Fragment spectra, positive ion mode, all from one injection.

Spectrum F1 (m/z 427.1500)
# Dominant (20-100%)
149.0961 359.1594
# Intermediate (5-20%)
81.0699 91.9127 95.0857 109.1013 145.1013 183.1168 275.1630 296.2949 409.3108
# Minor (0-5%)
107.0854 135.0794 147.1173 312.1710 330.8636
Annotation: Small ions: 149.0961 C10H13O+, 145.1013 C11H13+, 109.1013 C8H13+, 95.0857 C7H11+, 81.0699 C6H9+. It comes off at 366 s.

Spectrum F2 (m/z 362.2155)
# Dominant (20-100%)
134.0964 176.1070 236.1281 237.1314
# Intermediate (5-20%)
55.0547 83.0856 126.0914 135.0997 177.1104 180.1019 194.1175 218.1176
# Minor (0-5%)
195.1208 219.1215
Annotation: Small ions: 134.0964 C9H12N+, 126.0914 C7H12NO+, 83.0856 C6H11+, 55.0547 C4H7+. It comes off at 243 s.

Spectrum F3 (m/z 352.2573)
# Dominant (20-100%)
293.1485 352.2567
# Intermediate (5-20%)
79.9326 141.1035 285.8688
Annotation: Best ion formula, uncertain: C17H35N3NaO3+. Another ion of the same compound would help confirm this. It comes off at 176 s.

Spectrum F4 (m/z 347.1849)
# Dominant (20-100%)
81.0700 [C6H9+] 93.0699 [C7H9+] 95.0857 [C7H11+] 105.0699 [C8H9+] 107.0855 [C8H11+] 121.1013 [C9H13+] 131.0857 [C10H11+] 133.1013 [C10H13+] 145.1016 [C11H13+] 147.1170 [C11H15+] 157.1013 [C12H13+] 243.1738 [C17H23O+] 285.1841 [C19H25O2+ (CH2O3 lost)] 289.1797 [C18H25O3+ (C2H2O2 lost)] 295.2049 313.2162 331.1902 331.2271
Annotation: The ion is C20H27O5+. It comes off at 215 s.

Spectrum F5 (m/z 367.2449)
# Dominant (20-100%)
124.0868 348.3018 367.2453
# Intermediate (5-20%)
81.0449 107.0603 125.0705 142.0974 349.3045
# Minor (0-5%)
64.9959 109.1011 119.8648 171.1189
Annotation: The ion is C19H36NaO5+. This scan alone may not settle the call. It comes off at 335 s.

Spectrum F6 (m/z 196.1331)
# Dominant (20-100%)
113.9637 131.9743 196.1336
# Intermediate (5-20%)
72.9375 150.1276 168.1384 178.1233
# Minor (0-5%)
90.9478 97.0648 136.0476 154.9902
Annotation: Best ion formula, uncertain: C11H18NO2+. Some main peaks are unassigned, so the spectrum may be mixed. It comes off at 149 s.

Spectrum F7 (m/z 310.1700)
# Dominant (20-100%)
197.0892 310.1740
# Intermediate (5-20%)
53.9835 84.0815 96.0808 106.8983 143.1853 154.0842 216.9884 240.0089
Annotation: Small ions: 96.0808 C6H10N+, 84.0815 C5H10N+. It comes off at 127 s.

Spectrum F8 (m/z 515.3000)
# Dominant (20-100%)
497.2865 [C28H42NaO6+ (H2O lost)] 515.2998 [C28H44NaO7+ (precursor)]
# Intermediate (5-20%)
265.9416
# Minor (0-5%)
68.9425 284.7267 362.0812 420.6794
Annotation: Best ion formula, uncertain: C28H44NaO7+. This scan alone may not settle the call. It comes off at 264 s.
Chance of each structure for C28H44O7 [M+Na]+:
- Polyporoid a, CC(C)C(C)C(O)C1OC2CC3(O)C4=CC(=O)C5CC(O)C(O)CC5(C)C4CCC3(C)C2C1(C)O (6%)
- CC(C1OC1C(C)(O)C1CCC2C3=CC(=O)C4CC(O)C(O)CC4(C)C3C(O)CC21C)C(C)(C)O (4%)
- CC(C)C(C)C1OC1C(C)(O)C1CCC2(O)C3=CC(=O)C4CC(O)C(O)CC4(C)C3C(O)CC12C (3%)
- none of these (87%)

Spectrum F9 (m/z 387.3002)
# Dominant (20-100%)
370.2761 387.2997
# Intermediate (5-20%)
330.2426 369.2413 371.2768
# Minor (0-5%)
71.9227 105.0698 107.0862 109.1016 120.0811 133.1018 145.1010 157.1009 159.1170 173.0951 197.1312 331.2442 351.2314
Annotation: Best ion formula, uncertain: C24H39N2O2+. It comes off at 212 s.

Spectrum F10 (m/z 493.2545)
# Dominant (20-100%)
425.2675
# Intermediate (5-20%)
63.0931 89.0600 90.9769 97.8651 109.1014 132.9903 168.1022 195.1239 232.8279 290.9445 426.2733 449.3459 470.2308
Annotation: Small ions: 109.1014 C8H13+, 89.0600 C4H9O2+. It comes off at 393 s.

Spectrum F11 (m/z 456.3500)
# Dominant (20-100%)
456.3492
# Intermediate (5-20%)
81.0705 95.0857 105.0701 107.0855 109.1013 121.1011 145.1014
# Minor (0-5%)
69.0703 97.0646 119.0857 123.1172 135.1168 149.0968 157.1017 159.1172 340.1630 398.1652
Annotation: Candidate ion formulas, none certain: C26H50NO3S+ 0.84. If right, neutral C26H49NO3S, [M+H]+. Assuming C26H50NO3S+: fragments: 159.1172 C12H15+, 157.1017 C12H13+, 149.0968 C10H13O+, 145.1014 C11H13+, 135.1168 C10H15+, 123.1172 C9H15+, 121.1011 C9H13+, 119.0857 C9H11+, 109.1013 C8H13+, 107.0855 C8H11+, 105.0701 C8H9+, 97.0646 C6H9O+, 95.0857 C7H11+, 81.0705 C6H9+, 69.0703 C5H9+. It comes off at 288 s.

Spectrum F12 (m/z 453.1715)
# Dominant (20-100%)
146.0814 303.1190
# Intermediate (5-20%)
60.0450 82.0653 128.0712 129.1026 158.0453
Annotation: Small ions: 146.0814 C6H12NO3+, 129.1026 C6H13N2O+, 128.0712 C6H10NO2+, 82.0653 C5H8N+, 60.0450 C2H6NO+. It comes off at 119 s.

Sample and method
Sample origin: Rattus norvegicus
MS platform: Q Exactive
Preparation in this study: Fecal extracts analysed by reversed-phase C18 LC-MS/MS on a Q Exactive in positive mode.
This injection: treatment: control diet; setting: chronic disruption of rhythms; material: feces
Data set: ONR Primary - Rat - fecal
Accession: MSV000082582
